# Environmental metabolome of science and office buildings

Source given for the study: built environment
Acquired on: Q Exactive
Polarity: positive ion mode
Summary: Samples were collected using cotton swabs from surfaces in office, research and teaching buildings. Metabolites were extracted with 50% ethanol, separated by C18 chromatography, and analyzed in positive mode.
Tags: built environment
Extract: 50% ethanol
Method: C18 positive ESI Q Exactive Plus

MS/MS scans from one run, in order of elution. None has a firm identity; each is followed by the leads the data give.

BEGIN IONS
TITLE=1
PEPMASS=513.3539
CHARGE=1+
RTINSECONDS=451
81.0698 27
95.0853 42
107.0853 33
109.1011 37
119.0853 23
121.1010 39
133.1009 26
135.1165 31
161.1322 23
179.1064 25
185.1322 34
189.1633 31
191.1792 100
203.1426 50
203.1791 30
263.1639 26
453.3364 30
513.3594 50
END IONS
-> Small ions: 161.1322 C12H17+, 135.1165 C10H15+, 133.1009 C10H13+, 119.0853 C9H11+, 109.1011 C8H13+, 107.0853 C8H11+, 95.0853 C7H11+, 81.0698 C6H9+. Candidate ion formulas, none certain: C30H50NaO5+ (score 0.23, explains 100%); C25H54O8P+ (score 0.16, explains 95%); C27H49N2O7+ (score 0.16, explains 95%). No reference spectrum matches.

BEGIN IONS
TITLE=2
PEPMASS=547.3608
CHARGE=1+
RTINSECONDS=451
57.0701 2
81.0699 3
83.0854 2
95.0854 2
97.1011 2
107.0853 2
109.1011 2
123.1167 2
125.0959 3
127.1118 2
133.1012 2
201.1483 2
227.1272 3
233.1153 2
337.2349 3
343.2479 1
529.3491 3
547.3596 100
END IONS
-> Likely formula C30H52O7 ([M+Na]+, ion C30H52NaO7+). (p = 0.83).
Annotated peaks: 57.0701 C4H9+; 81.0699 C6H9+; 83.0854 C6H11+; 95.0854 C7H11+; 97.1011 C7H13+; 107.0853 C8H11+; 109.1011 C8H13+; 123.1167 C9H15+; 127.1118 C8H15O+; 133.1012 C10H13+; 201.1483 C11H21O3+; 227.1272 C12H19O4+; 233.1153 C12H18NaO3+; 337.2349 C18H34NaO4+; 343.2479 C19H35O5+; 529.3491 C30H50NaO6+ loss of H2O; 547.3596 precursor

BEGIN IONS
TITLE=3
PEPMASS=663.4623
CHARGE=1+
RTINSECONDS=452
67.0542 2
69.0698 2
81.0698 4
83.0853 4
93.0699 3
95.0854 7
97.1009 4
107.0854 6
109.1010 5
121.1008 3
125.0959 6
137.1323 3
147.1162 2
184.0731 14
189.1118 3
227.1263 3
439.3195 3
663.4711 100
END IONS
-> Small ions: 147.1162 C11H15+, 137.1323 C10H17+, 109.1010 C8H13+, 107.0854 C8H11+, 97.1009 C7H13+, 95.0854 C7H11+, 93.0699 C7H9+, 83.0853 C6H11+, 81.0698 C6H9+, 69.0698 C5H9+, 67.0542 C5H7+. Candidate ion formulas, none certain: C42H63O6+ (score 0.25, explains 95%). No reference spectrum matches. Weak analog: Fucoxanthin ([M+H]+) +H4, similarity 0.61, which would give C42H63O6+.

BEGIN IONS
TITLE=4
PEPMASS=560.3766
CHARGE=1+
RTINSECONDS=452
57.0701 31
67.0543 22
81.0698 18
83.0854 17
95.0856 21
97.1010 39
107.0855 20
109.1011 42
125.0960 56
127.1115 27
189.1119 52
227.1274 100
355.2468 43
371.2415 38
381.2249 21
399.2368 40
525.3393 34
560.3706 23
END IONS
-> Tentative composition C29H54NO9+.
Annotated peaks: 57.0701 C4H9+; 67.0543 C5H7+; 81.0698 C6H9+; 83.0854 C6H11+; 95.0856 C7H11+; 97.1010 C7H13+; 107.0855 C8H11+; 109.1011 C8H13+; 127.1115 C8H15O+; 189.1119 C9H17O4+; 227.1274 C12H19O4+; 355.2468 C20H35O5+; 371.2415 C20H35O6+; 399.2368 C21H35O7+

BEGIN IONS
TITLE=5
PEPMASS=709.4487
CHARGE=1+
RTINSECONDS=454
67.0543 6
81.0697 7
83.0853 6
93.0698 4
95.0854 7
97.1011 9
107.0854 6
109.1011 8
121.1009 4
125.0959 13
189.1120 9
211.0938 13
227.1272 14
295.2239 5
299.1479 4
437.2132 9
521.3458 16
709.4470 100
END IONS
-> Tentative composition C37H66NaO11+.
Annotated peaks: 67.0543 C5H7+; 81.0697 C6H9+; 83.0853 C6H11+; 93.0698 C7H9+; 95.0854 C7H11+; 97.1011 C7H13+; 107.0854 C8H11+; 109.1011 C8H13+; 189.1120 C9H17O4+; 211.0938 C9H16NaO4+; 227.1272 C12H19O4+; 295.2239 C16H32NaO3+; 299.1479 C15H23O6+; 437.2132 C21H34NaO8+; 709.4470 precursor

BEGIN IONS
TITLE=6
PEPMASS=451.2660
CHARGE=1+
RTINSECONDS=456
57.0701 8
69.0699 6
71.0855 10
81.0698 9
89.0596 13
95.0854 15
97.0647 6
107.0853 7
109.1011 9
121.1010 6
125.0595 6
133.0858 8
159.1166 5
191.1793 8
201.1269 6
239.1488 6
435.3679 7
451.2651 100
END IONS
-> Likely formula C23H40O7 ([M+Na]+, ion C23H40NaO7+). Another ion of the same compound would help confirm this. (p = 0.72).
Annotated peaks: 57.0701 C4H9+; 69.0699 C5H9+; 71.0855 C5H11+; 81.0698 C6H9+; 89.0596 C4H9O2+; 95.0854 C7H11+; 97.0647 C6H9O+; 107.0853 C8H11+; 109.1011 C8H13+; 125.0595 C7H9O2+; 133.0858 C6H13O3+; 159.1166 C12H15+; 191.1793 C14H23+; 201.1269 C14H17O+; 239.1488 C10H23O6+; 451.2651 precursor

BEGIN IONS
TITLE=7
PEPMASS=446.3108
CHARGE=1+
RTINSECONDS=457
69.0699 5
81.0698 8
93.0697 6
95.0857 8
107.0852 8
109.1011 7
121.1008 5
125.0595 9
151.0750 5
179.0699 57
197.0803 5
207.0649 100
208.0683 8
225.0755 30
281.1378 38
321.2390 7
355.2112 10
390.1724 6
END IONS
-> Likely formula C23H40O7 ([M+NH4]+, ion C23H44NO7+). (p = 0.76).
Annotated peaks: 69.0699 C5H9+; 81.0698 C6H9+; 93.0697 C7H9+; 95.0857 C7H11+; 107.0852 C8H11+; 109.1011 C8H13+; 125.0595 C7H9O2+; 151.0750 C9H11O2+; 179.0699 C10H11O3+; 197.0803 C10H13O4+; 207.0649 C11H11O4+; 225.0755 C11H13O5+

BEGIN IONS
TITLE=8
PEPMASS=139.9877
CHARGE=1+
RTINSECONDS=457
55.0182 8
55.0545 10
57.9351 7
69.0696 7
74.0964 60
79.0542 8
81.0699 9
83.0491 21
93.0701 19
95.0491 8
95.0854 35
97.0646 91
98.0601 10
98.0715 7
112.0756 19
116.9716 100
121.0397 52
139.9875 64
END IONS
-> Reads as inorganic or metal-containing ion. This scan alone may not settle the call. (p = 0.78)
